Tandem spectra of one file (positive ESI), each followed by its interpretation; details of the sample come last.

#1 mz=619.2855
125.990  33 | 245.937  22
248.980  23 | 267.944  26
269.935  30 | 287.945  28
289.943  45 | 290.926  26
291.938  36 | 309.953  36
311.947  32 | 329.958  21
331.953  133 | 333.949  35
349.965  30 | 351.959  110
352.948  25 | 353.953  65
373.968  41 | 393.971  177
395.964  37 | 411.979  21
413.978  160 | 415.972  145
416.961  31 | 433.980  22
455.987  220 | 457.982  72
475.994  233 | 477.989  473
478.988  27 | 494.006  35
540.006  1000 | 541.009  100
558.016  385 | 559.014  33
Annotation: The ion is C27H49NaO12P+. A better scan would help confirm this. Much of the strong signal is not assigned to this ion. Elutes at 6.6 min.

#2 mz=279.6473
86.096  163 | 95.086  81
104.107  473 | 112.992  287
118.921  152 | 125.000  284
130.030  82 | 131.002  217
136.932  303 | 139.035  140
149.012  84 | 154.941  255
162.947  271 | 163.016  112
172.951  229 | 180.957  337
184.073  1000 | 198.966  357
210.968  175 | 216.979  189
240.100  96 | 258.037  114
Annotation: Likely inorganic or metal-containing ion. A better scan would help confirm this. Elutes at 6.8 min.

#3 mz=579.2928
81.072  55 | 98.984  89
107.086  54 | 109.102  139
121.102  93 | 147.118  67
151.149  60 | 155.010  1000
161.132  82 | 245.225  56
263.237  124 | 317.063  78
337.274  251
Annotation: Tentative composition C27H48O11P+. Likely class: Glycerophospholipids. Elutes at 6.6 min.
Peaks: 98.984 H4O4P+; 107.086 C8H11+; 109.102 C8H13+; 121.102 C9H13+; 151.149 C11H19+; 155.010 C3H8O5P+; 161.132 C12H17+; 263.237 C18H31O+; 317.063 C9H18O10P+; 337.274 C21H37O3+

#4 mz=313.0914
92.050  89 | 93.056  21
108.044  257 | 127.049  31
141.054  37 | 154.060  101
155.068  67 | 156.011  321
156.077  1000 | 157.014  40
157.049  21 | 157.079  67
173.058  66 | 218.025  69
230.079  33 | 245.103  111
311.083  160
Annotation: Tentative composition C14H17O8+. A better scan would help confirm this. Elutes at 4.4 min.

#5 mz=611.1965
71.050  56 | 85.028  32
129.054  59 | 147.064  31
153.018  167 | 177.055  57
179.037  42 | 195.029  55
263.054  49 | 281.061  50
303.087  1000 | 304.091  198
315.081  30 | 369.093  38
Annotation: Tentatively Hesperidin, COc1ccc(C2CC(=O)c3c(O)cc(OC4OC(COC5OC(C)C(O)C(O)C5O)C(O)C(O)C4O)cc3O2)cc1O or a related isomer (C28H34O15, [M+H]+). Elutes at 3.7 min.

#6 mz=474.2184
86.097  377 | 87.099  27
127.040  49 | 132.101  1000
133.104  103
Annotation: Tentative composition C19H32N5O9+. A better scan would help confirm this. Elutes at 0.4 min.
Peaks: 86.097 C5H12N+; 132.101 C6H14NO2+

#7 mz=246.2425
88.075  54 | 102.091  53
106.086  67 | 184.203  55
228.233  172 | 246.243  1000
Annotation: The ion is C14H32NO2+. A better scan would help confirm this. Elutes at 5.1 min.

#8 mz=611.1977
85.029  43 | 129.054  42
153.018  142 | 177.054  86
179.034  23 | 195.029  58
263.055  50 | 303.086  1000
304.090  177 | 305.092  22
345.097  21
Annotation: Tentatively Hesperidin, COc1ccc(C2CC(=O)c3c(O)cc(OC4OC(COC5OC(C)C(O)C(O)C5O)C(O)C(O)C4O)cc3O2)cc1O or a related isomer (C28H34O15, [M+H]+). Likely class: Flavonoids. Elutes at 4.1 min.
Candidates for C28H34O15 [M+H]+, with the chance of each: Hesperidin, COc1ccc(C2CC(=O)c3c(O)cc(OC4OC(COC5OC(C)C(O)C(O)C5O)C(O)C(O)C4O)cc3O2)cc1O 52%; Neohesperidin, COc1ccc(C2CC(=O)c3c(O)cc(OC4OC(CO)C(O)C(O)C4OC4OC(C)C(O)C(O)C4O)cc3O2)cc1O 15%; not listed 33%
Peaks: 85.029 C4H5O2+; 129.054 C6H9O3+; 153.018 C7H5O4+; 177.054 C10H9O3+; 195.029 C9H7O5+; 263.055 C13H11O6+; 303.086 C16H15O6+

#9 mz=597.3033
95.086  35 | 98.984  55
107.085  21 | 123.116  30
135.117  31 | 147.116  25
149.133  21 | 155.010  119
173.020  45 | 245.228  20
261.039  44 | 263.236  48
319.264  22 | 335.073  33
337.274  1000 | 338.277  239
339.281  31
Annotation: Tentatively the lipid LPI 18:2 (C27H49O12P, [M+H]+). Elutes at 6.6 min.
Peaks: 98.984 H4O4P+; 155.010 C3H8O5P+; 173.020 C3H10O6P+; 261.039 C13H9O6+; 263.236 C18H31O+; 337.274 C21H37O3+

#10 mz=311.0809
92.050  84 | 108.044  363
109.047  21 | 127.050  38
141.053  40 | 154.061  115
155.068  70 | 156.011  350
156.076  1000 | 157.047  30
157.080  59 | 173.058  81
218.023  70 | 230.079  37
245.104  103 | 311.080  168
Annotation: Likely Sulfadimethoxine, COc1cc(NS(=O)(=O)c2ccc(N)cc2)nc(OC)n1 (C12H14N4O4S, [M+H]+). Likely class: Benzene and substituted derivatives. Elutes at 4.4 min.
Candidates for C12H14N4O4S [M+H]+, with the chance of each: Sulfadimethoxine, COc1cc(NS(=O)(=O)c2ccc(N)cc2)nc(OC)n1 79%; sulphamoprine, COc1cc(OC)nc(NS(=O)(=O)c2ccc(N)cc2)n1 9%; Sulfadoxine, COc1ncnc(NS(=O)(=O)c2ccc(N)cc2)c1OC 5%; not listed 7%
Peaks: 92.050 C6H6N+; 108.044 C6H6NO+; 154.061 C6H8N3O2+; 156.011 C6H6NO2S+; 156.076 C6H10N3O2+; 218.023 C6H8N3O4S+ (C6H7N lost); 245.104 C12H13N4O2+ (H2O2S lost); 311.080 C12H15N4O4S+ (precursor)

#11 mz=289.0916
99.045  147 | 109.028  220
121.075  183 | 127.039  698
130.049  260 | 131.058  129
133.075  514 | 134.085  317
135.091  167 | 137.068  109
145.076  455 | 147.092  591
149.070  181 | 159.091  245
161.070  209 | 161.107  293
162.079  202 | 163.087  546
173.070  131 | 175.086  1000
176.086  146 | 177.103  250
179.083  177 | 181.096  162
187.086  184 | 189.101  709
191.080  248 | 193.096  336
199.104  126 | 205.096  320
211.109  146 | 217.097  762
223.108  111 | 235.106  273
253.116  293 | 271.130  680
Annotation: The ion is C12H17O8+. A better scan would help confirm this. Much of the strong signal is not assigned to this ion. Elutes at 0.3 min.

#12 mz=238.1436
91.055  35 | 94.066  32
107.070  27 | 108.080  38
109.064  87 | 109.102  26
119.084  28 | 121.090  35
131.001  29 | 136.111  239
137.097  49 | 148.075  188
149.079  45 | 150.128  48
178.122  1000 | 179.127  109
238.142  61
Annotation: Likely formula C13H19NO3 ([M+H]+, ion C13H20NO3+). A better scan would help confirm this. Elutes at 5.4 min.
Peaks: 136.111 C9H14N+; 148.075 C9H10NO+ (C4H10O2 lost); 150.128 C10H16N+ (C3H4O3 lost); 178.122 C11H16NO+ (C2H4O2 lost); 238.142 C13H20NO3+ (precursor)

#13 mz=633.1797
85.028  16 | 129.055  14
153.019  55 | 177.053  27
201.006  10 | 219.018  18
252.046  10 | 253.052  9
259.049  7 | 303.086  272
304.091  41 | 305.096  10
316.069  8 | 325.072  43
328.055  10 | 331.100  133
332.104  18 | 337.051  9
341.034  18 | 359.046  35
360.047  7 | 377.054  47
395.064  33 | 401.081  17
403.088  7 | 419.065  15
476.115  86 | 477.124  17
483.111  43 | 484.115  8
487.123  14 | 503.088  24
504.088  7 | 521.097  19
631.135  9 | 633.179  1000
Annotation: [M+Na]+ of C28H34O15; probably Neohesperidin, COc1ccc(C2CC(=O)c3c(O)cc(OC4OC(CO)C(O)C(O)C4OC4OC(C)C(O)C(O)C4O)cc3O2)cc1O or a near isomer. Likely class: Flavonoids. Elutes at 4.1 min.
Candidates for C28H34O15 [M+Na]+, with the chance of each: Neohesperidin, COc1ccc(C2CC(=O)c3c(O)cc(OC4OC(CO)C(O)C(O)C4OC4OC(C)C(O)C(O)C4O)cc3O2)cc1O 8%; Hesperidin, COc1ccc(C2CC(=O)c3c(O)cc(OC4OC(COC5OC(C)C(O)C(O)C5O)C(O)C(O)C4O)cc3O2)cc1O 6%; COc1cc(C2CC(=O)c3c(O)cc(OC4OC(CO)C(O)C(O)C4OC4OC(C)C(O)C(O)C4O)cc3O2)ccc1O 6%; COc1ccc(C=CC(=O)c2c(O)cc(OC3OC(CO)C(O)C(O)C3OC3OC(C)C(O)C(O)C3O)cc2O)cc1O 6%; Clematin, COc1cc(C2CC(=O)c3c(O)cc(OC4OC(COC5OC(C)C(O)C(O)C5O)C(O)C(O)C4O)cc3O2)ccc1O 4%; not listed 70%
Peaks: 85.028 C4H5O2+; 129.055 C6H9O3+; 153.019 C7H5O4+; 177.053 C8H10NaO3+; 303.086 C16H15O6+; 331.100 C12H20NaO9+; 359.046 C10H15O14+; 377.054 C8H18NaO15+; 476.115 C19H24O14+•; 477.124 C19H25O14+; 487.123 C24H23O11+; 633.179 C28H34NaO15+ (precursor)

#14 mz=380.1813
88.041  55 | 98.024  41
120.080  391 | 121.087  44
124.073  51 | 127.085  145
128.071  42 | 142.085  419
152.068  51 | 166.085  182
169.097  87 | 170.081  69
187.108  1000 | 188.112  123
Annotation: Tentatively Asp-Val-Phe, CC(C)C(NC(=O)C(N)CC(=O)O)C(=O)NC(Cc1ccccc1)C(=O)O or a related isomer (C18H25N3O6, [M+H]+). Likely class: Polypeptides. Elutes at 3.4 min.
Candidates for C18H25N3O6 [M+H]+, with the chance of each: Asp-Val-Phe, CC(C)C(NC(=O)C(N)CC(=O)O)C(=O)NC(Cc1ccccc1)C(=O)O 70%; not listed 30%
Peaks: 98.024 C4H4NO2+; 120.080 C8H10N+; 121.087 C5H13O3+; 128.071 C6H10NO2+; 142.085 C7H12NO2+; 166.085 C9H12NO2+; 169.097 C8H13N2O2+; 170.081 C8H12NO3+; 187.108 C8H15N2O3+

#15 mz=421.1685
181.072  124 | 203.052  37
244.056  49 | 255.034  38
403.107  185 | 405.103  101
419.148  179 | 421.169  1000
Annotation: Tentative composition C16H30NaO11+. A better scan would help confirm this. Elutes at 0.6 min.

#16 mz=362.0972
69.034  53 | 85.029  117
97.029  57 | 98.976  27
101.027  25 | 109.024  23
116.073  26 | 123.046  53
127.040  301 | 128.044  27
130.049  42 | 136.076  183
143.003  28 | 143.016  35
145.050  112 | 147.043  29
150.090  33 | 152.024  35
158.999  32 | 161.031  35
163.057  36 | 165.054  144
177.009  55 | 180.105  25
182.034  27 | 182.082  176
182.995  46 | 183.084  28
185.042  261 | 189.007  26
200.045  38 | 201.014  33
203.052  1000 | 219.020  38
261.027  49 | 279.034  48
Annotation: By mass alone: 136.076 C8H10NO+, 69.034 C4H5O+. Formula: undetermined. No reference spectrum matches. Elutes at 0.3 min.

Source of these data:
Source given for the study: food metagenome
MS platform: maXis
Sample: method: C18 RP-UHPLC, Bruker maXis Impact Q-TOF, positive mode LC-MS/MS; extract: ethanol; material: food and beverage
Project: Global Foodomics dataset 3500
Accession: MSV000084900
